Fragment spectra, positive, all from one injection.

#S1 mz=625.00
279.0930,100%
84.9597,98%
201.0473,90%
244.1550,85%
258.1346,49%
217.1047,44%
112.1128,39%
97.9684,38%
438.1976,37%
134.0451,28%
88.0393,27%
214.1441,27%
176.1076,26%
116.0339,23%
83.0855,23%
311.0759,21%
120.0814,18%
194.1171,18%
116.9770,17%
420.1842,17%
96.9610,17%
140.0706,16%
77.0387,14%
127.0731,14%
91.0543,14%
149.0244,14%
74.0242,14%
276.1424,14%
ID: Likely inorganic or metal-containing ion. A better scan would help confirm this. Estimated probability 0.78. Eluted at 2.2 min.

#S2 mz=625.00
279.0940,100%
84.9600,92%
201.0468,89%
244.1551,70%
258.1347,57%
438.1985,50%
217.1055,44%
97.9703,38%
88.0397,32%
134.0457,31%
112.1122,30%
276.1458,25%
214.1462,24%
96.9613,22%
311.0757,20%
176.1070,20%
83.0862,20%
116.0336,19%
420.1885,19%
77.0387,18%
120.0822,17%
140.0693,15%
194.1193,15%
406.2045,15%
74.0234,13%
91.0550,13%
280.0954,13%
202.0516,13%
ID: Likely inorganic or metal-containing ion. A better scan would help confirm this. Estimated probability 0.78. Eluted at 2.2 min.

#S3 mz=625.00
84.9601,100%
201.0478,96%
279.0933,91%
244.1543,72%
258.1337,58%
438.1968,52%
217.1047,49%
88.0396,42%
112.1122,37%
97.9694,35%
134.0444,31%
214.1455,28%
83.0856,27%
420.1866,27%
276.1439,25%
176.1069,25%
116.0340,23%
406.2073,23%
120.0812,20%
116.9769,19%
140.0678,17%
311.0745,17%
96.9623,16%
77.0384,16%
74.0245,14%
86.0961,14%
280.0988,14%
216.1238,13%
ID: Likely inorganic or metal-containing ion. A better scan would help confirm this. Estimated probability 0.78. Eluted at 2.2 min.

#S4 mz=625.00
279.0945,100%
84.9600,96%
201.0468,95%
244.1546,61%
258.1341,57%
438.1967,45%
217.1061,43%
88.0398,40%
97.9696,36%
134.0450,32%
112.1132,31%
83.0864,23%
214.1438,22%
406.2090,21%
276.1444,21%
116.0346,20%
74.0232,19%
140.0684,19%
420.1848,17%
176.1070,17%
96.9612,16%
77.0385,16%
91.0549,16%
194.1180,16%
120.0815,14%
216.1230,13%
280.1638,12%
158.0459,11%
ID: Likely inorganic or metal-containing ion. A better scan would help confirm this. Estimated probability 0.78. Eluted at 2.2 min.

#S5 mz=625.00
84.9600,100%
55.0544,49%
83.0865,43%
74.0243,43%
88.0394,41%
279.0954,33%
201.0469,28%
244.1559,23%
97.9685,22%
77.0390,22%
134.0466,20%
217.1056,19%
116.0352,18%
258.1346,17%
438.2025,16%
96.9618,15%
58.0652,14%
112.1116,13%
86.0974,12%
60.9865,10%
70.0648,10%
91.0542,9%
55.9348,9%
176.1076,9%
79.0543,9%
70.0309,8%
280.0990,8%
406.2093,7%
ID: Likely inorganic or metal-containing ion. A better scan would help confirm this. Estimated probability 0.78. Eluted at 2.2 min.

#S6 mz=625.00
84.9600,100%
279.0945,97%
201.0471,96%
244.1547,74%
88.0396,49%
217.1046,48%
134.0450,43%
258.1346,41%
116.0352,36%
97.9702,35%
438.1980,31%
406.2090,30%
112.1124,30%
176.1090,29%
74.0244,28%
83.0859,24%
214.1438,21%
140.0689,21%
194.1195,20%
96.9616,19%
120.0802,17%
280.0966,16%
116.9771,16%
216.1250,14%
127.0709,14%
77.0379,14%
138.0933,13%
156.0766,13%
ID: Likely inorganic or metal-containing ion. A better scan would help confirm this. Estimated probability 0.78. Eluted at 2.2 min.

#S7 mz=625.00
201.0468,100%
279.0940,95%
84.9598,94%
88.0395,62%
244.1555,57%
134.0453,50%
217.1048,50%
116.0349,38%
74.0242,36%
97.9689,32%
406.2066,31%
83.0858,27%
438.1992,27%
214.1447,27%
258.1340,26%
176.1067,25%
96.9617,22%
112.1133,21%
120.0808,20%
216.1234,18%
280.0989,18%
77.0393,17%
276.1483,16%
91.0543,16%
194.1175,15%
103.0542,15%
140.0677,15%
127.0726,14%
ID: Likely inorganic or metal-containing ion. A better scan would help confirm this. Estimated probability 0.78. Eluted at 2.2 min.

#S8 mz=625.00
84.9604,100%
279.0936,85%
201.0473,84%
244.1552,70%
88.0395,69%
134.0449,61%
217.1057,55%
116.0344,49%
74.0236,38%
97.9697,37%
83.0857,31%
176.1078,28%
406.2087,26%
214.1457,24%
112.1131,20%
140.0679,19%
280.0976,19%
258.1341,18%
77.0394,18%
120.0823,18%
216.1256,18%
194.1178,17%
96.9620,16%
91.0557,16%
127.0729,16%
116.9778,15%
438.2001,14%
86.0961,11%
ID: Likely inorganic or metal-containing ion. A better scan would help confirm this. Estimated probability 0.78. Eluted at 2.2 min.

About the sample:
Source given for the study: cover crops
Preparation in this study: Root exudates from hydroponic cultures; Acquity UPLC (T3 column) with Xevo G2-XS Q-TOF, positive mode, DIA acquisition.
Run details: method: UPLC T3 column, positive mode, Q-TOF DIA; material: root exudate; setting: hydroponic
Dataset: CoverCrop RootExudates LCMS/MS DIA
